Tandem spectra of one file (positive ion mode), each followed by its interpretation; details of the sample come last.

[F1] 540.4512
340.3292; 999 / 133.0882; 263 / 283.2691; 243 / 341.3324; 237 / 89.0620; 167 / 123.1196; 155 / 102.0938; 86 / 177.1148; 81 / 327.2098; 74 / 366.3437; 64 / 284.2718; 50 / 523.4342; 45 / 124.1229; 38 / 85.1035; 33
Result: Best ion formula, uncertain: C28H62NO8+. A better scan would help confirm this. Retention time: 467 s.

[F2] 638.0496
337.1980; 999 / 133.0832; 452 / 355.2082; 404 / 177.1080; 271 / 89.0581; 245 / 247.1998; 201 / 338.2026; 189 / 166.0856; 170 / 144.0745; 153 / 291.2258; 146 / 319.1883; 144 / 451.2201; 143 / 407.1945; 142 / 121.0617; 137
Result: By mass alone: 144.0745 C5H10N3O2+, 89.0581 C4H9O2+. Retention time: 413 s.

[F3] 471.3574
411.3327; 999 C27H43N2O+ / 369.3210; 489 / 161.1353; 476 / 412.3369; 437 / 383.3365; 345 / 453.3421; 315 C29H45N2O2+ / 113.0261; 297 / 191.1811; 260 C14H23+ / 185.0118; 258 / 469.3529; 254 / 95.0889; 244 / 147.1196; 239 / 435.3300; 227 / 341.2869; 223
Result: Best ion formula, uncertain: C29H47N2O3+. A better scan would help confirm this. (p = 0.82). Retention time: 483 s.

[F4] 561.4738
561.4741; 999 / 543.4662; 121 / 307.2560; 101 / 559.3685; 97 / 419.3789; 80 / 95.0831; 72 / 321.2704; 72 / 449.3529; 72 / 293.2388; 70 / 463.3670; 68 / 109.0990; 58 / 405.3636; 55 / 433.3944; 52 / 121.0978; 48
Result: Unknown. Retention time: 410 s.

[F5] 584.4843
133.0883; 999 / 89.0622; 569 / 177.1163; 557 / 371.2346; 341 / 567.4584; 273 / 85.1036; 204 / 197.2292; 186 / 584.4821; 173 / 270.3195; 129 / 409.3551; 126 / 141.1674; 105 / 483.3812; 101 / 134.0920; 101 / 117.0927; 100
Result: Neutral losses: NH3 to 567.4584. Retention time: 471 s.

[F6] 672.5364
133.0882; 999 / 177.1146; 692 / 89.0615; 579 / 672.5397; 308 C38H74NO8+ precursor / 655.5082; 260 C38H71O8+ / 285.2845; 159 / 221.1417; 148 / 329.3117; 134 / 669.4675; 120 / 656.5167; 109 / 117.0918; 106 C6H13O2+ / 197.2311; 92 / 163.0771; 91 / 127.1510; 89
Result: Best ion formula, uncertain: C38H74NO8+. A better scan would help confirm this. (p = 0.74). Retention time: 483 s.

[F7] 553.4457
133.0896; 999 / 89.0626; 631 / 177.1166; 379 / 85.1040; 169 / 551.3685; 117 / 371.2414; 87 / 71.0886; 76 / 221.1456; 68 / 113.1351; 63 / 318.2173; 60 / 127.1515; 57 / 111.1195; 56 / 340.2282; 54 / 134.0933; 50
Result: Best ion formula, uncertain: C28H61N2O8+. Another ion of the same compound would help confirm this. Some main peaks are unassigned, so the spectrum may be mixed. Retention time: 439 s.

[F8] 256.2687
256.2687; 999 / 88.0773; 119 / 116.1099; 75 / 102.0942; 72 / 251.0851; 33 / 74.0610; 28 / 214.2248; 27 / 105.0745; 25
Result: Unknown. Retention time: 470 s.

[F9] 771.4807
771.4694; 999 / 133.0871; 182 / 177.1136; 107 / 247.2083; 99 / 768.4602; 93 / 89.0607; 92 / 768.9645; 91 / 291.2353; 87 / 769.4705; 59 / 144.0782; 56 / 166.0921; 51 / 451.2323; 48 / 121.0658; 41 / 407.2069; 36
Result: By mass alone: 89.0607 C4H9O2+. Retention time: 416 s.

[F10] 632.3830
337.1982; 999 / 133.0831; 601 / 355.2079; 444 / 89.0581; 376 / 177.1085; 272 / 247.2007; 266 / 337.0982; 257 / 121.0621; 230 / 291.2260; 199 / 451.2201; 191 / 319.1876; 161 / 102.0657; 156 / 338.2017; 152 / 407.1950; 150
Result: By mass alone: 89.0581 C4H9O2+. Retention time: 414 s.

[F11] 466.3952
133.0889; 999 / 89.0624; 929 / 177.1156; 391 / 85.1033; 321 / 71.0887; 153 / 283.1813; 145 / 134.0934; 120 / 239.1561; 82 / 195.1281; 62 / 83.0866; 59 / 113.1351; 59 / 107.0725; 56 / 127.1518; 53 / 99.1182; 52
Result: By mass alone: 99.1182 C7H15+, 83.0866 C6H11+. Retention time: 445 s.

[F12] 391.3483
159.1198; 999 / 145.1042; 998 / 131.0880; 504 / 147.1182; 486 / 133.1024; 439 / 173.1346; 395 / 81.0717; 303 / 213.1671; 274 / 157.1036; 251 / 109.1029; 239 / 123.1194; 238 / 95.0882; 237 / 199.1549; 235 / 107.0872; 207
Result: No confident match or formula. Retention time: 477 s.

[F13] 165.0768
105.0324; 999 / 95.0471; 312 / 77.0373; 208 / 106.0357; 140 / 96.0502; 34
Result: Ranked ion formulas (unconfirmed): C7H9N4O+ (score 0.62, explains 72%). Retention time: 408 s.

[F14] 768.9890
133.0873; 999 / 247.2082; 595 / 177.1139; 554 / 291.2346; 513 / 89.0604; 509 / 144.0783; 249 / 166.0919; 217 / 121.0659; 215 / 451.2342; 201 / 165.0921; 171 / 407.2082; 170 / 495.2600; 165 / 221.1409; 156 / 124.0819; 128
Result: By mass alone: 89.0604 C4H9O2+. Retention time: 417 s.

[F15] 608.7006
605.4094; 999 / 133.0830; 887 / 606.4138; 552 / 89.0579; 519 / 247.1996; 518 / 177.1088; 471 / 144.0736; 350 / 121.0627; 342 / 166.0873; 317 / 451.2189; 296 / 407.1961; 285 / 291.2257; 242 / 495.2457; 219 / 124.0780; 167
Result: By mass alone: 89.0579 C4H9O2+. Retention time: 413 s.

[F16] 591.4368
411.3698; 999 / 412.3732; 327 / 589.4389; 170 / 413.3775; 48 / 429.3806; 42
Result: Ranked ion formulas (unconfirmed): C34H59N2O6+ (score 0.13, explains 82%). Neutral losses: C6H12O6 to 411.3698. Retention time: 479 s.

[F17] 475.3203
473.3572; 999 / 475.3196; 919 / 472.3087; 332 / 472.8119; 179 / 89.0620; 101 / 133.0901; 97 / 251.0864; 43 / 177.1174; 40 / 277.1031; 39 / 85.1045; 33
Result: Best ion formula, uncertain: C27H43N2O5+. This spectrum alone may not be enough to confirm it. Some main peaks are unassigned, so the spectrum may be mixed. Retention time: 432 s.

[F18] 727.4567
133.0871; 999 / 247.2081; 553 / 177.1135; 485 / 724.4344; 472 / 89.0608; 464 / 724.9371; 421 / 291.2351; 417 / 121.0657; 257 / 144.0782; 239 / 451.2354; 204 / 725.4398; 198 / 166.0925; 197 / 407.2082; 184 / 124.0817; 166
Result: By mass alone: 89.0608 C4H9O2+. Retention time: 417 s.

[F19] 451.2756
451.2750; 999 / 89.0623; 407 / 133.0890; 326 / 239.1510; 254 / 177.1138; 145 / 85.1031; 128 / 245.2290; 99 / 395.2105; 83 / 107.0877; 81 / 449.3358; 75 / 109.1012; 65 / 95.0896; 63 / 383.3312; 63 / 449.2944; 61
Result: Neutral losses: C4H8 to 395.2105. Retention time: 475 s.

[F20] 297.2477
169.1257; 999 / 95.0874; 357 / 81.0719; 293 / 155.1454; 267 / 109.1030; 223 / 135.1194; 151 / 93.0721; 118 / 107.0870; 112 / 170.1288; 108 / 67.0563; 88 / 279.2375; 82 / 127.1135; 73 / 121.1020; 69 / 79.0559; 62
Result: No confident match or formula. Retention time: 422 s.

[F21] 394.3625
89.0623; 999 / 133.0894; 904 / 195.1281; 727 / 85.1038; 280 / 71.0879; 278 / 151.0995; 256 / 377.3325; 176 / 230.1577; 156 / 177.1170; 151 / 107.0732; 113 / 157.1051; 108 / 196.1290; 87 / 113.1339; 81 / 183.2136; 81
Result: Neutral losses: NH3 to 377.3325. By mass alone: 113.1339 C8H17+. Retention time: 453 s.

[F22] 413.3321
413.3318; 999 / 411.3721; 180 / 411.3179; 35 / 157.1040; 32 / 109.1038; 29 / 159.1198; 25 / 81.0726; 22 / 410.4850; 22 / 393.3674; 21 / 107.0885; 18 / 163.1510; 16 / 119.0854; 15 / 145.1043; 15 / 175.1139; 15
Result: No annotation. Retention time: 479 s.

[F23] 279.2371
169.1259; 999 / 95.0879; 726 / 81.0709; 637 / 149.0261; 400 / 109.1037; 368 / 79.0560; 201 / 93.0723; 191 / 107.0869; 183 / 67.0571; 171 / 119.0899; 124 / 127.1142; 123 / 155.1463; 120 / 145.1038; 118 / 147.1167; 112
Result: No confident match or formula. Retention time: 422 s.

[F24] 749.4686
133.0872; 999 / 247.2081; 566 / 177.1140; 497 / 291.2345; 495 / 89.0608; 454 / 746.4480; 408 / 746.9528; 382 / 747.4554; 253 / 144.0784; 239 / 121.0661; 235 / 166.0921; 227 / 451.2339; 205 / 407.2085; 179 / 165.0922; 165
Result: By mass alone: 89.0608 C4H9O2+. Retention time: 416 s.

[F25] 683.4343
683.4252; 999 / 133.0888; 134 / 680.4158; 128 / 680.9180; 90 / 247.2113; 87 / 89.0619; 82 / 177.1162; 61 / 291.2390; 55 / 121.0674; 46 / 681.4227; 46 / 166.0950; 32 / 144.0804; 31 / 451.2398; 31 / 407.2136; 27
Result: Best ion formula, uncertain: C35H64NaO11+. A better scan would help confirm this. Retention time: 419 s.

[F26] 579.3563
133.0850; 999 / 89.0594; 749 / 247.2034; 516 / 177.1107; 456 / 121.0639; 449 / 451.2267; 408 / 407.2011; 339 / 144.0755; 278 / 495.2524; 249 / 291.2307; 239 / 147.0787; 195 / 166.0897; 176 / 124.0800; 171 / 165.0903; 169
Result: By mass alone: 89.0594 C4H9O2+. Retention time: 415 s.

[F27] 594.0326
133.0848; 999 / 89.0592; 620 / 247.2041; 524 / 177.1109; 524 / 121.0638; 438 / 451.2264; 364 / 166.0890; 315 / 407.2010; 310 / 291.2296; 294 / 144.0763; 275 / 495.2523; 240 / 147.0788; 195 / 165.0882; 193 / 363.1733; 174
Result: By mass alone: 89.0592 C4H9O2+. Retention time: 415 s.

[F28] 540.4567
133.0889; 999 / 177.1156; 501 / 89.0615; 472 / 327.2079; 319 / 523.4317; 145 C32H59O5+ / 85.1031; 96 / 340.3310; 92 / 221.1429; 89 / 117.0932; 80 / 113.1334; 80 C8H17+ / 537.3713; 78 / 328.2133; 76 / 285.2822; 71 / 524.4415; 67
Result: Best ion formula, uncertain: C32H62NO5+. A better scan would help confirm this. (p = 0.65). Retention time: 472 s.

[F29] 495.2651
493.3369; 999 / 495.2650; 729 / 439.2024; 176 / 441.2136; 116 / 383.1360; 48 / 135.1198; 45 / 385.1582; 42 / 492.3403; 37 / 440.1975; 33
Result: Best ion formula, uncertain: C30H40O4P+. A better scan would help confirm this. Retention time: 485 s.

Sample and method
Sample origin: Homo sapiens
Acquired on: maXis
Preparation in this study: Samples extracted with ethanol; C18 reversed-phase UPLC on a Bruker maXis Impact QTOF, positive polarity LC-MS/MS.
Material: oral cavity swab
Method: C18 RP-UPLC maXis Impact positive mode
Clinical group: healthy late preterm infant
Tags: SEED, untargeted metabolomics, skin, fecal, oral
